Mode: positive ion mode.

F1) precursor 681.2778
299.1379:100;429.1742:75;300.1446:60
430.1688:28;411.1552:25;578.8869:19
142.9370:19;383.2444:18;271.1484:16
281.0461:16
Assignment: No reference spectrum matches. No formula scored well. RT 249 s.

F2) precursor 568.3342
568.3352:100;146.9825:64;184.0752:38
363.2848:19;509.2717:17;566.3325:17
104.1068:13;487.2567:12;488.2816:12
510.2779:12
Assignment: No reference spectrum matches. No formula scored well. Fragments with one fitting formula: 104.1068 C5H14NO+. RT 432 s.

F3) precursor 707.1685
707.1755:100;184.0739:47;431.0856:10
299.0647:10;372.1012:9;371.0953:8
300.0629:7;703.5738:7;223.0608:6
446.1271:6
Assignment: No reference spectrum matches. No formula scored well. RT 719 s.

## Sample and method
Sample origin: Homo sapiens
MS platform: maXis 4G
Preparation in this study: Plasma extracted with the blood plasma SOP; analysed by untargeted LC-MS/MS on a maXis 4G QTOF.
Clinical group: liver cirrhosis
Material: blood plasma
Data set: Nobel twin study blood plasma
Keywords: blood, serum, twins, NAFLD, Cirrhosis
